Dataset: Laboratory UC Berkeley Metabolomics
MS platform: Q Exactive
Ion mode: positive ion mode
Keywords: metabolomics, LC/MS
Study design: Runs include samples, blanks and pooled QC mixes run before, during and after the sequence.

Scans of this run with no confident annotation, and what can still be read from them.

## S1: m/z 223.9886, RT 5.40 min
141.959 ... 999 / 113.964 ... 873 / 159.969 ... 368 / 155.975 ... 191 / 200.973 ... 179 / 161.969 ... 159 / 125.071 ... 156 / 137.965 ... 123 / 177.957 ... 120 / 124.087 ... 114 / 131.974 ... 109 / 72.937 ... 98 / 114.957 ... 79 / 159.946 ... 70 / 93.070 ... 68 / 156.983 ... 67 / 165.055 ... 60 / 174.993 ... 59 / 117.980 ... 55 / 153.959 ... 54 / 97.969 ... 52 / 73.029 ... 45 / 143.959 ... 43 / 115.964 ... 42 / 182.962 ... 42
Reads as inorganic or metal-containing ion.

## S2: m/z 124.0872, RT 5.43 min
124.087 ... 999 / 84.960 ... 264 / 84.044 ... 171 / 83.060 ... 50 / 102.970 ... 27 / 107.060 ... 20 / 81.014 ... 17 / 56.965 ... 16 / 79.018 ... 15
Tentative composition C6H10N3+. This spectrum alone may not be enough to confirm it.

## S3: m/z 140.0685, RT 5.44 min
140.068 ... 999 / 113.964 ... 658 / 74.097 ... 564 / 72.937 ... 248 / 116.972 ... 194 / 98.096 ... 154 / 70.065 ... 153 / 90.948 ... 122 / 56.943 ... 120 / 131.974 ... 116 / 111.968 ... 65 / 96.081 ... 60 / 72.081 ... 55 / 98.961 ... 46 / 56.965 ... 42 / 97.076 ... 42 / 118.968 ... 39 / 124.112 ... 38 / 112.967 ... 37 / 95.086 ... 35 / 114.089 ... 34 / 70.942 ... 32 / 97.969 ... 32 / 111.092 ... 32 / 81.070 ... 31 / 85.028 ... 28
Low-mass fragments fit 72.081 C4H10N+, 70.065 C4H8N+. Possible markers: 70.065 (proline immonium).

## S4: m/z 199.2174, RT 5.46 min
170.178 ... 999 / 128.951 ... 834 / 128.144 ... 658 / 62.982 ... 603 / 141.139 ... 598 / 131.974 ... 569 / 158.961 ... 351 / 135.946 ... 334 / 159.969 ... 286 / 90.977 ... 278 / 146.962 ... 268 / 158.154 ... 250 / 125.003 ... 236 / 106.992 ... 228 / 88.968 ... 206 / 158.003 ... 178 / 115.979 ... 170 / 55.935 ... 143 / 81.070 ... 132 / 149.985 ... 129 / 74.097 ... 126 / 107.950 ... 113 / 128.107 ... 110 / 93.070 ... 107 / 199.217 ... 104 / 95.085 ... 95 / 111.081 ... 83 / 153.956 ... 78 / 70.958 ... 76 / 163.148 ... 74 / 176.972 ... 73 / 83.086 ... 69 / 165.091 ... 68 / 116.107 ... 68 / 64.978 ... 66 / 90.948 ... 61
Low-mass fragments fit 141.139 C8H17N2+, 128.144 C8H18N+, 83.086 C6H11+, 74.097 C4H12N+.

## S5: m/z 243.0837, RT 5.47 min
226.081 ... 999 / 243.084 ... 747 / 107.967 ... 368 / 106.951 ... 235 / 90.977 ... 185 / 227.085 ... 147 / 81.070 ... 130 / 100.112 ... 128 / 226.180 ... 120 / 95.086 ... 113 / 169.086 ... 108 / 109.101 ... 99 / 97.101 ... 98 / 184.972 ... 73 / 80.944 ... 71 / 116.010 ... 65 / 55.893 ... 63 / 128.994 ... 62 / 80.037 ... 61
Low-mass fragments fit 81.070 C6H9+.

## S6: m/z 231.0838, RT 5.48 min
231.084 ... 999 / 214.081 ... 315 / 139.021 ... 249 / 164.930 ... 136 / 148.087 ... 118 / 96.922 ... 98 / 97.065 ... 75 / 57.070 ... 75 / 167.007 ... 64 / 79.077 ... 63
C14H15OS+; most likely C14H14OS as [M+H]+. No structure assigned.
Peak formulas, by exact mass: 57.070 = C4H9+ (C10H6OS lost) | 97.065 = C6H9O+ (C8H6S lost) | 139.021 = C7H7OS+ (C7H8 lost) | 214.081 = C14H14S+• | 231.084 = C14H15OS+ (precursor)
Candidates for C14H14OS [M+H]+, with the chance of each: 1-methyl-4-(4-methylphenyl)sulfinylbenzene, Cc1ccc(S(=O)c2ccc(C)cc2)cc1 48% | other 52%

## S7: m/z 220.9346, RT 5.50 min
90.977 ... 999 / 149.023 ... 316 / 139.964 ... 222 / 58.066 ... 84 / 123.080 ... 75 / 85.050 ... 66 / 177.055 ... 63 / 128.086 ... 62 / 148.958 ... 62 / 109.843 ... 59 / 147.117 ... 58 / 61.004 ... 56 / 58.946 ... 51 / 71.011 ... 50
Reads as inorganic or metal-containing ion. This scan alone may not settle the call.

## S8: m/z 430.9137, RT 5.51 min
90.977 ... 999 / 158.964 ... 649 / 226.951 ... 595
Reads as salt cluster ion (C6H6O12Na7+).

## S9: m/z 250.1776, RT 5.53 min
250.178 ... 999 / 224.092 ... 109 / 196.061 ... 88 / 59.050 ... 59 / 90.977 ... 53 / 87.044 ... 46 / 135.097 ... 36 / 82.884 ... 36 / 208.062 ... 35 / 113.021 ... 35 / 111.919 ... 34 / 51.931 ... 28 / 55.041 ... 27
Composition C13H25NNaO2+; not identified further. This ion alone may not settle the call.

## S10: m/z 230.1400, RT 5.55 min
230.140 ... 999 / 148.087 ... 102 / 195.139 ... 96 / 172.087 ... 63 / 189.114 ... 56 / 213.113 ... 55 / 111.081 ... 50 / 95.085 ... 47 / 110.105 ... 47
Tentative composition C12H16N5+.
Peak formulas, by exact mass: 95.085 = C7H11+ (C5H5N5 lost) | 148.087 = C8H10N3+ (C4H6N2 lost) | 172.087 = C10H10N3+ (C2H6N2 lost) | 189.114 = C10H13N4+ (C2H3N lost) | 213.113 = C12H13N4+ (NH3 lost) | 230.140 = C12H16N5+ (precursor)

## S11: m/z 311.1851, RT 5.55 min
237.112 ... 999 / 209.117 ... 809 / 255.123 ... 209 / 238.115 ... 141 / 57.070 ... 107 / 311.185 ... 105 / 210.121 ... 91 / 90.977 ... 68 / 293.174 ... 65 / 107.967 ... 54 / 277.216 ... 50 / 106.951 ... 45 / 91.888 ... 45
C17H27O5+; most likely C17H26O5 as [M+H]+. No structure assigned.
Peak formulas, by exact mass: 57.070 = C4H9+ | 209.117 = C12H17O3+ (C5H10O2 lost) | 237.112 = C13H17O4+ (C4H10O lost) | 255.123 = C13H19O5+ (C4H8 lost) | 293.174 = C17H25O4+ (H2O lost) | 311.185 = C17H27O5+ (precursor)

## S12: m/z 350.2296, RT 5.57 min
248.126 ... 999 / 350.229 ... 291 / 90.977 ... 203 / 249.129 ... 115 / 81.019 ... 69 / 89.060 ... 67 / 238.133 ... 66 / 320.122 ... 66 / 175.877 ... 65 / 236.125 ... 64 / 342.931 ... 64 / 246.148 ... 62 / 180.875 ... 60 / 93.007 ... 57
Tentative composition C18H33NNaO4+.
Peak formulas, by exact mass: 81.019 = CH5O4+ | 236.125 = C11H19NNaO3+ (C7H14O lost) | 248.126 = C12H19NNaO3+ (C6H14O lost) | 350.229 = C18H33NNaO4+ (precursor)

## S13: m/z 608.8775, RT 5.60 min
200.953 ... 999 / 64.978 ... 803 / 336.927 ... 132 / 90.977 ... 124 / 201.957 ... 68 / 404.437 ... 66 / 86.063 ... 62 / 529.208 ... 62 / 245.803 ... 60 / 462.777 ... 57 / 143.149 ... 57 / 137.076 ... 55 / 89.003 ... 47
Reads as inorganic or metal-containing ion.

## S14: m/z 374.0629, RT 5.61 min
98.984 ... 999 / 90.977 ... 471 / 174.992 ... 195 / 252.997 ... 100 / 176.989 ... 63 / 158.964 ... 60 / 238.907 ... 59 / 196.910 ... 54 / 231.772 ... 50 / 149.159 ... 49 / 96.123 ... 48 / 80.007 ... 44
Reads as inorganic or metal-containing ion.

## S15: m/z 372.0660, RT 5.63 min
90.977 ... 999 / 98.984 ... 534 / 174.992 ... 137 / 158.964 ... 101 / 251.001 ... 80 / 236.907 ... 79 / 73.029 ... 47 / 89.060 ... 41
Reads as inorganic or metal-containing ion.

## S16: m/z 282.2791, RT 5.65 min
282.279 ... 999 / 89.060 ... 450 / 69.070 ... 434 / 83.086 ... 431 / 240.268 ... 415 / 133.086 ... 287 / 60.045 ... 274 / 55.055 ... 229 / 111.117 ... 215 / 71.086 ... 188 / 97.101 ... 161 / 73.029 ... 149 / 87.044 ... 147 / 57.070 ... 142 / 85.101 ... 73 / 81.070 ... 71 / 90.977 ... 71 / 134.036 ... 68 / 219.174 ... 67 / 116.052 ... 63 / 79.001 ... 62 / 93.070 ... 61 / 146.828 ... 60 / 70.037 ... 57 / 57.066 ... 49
Composition C18H36NO+; not identified further.
Peak formulas, by exact mass: 55.055 = C4H7+ | 57.070 = C4H9+ | 60.045 = C2H6NO+ | 69.070 = C5H9+ | 71.086 = C5H11+ | 81.070 = C6H9+ | 83.086 = C6H11+ (C12H25NO lost) | 85.101 = C6H13+ (C12H23NO lost) | 93.070 = C7H9+ (C11H27NO lost) | 97.101 = C7H13+ (C11H23NO lost) | 111.117 = C8H15+ (C10H21NO lost) | 240.268 = C16H34N+ (C2H2O lost) | 282.279 = C18H36NO+ (precursor)
Candidates, with the chance of each: N-[(2S,3R)-3-hydroxyhexadecan-2-yl]acetamide, CCCCCCCCCCCCCC(O)C(C)NC(C)=O as [M+H-H2O]+ 32% | N-[(E)-hexadec-2-enyl]acetamide, CCCCCCCCCCCCCC=CCNC(C)=O as [M+H]+ 4% | other 64%
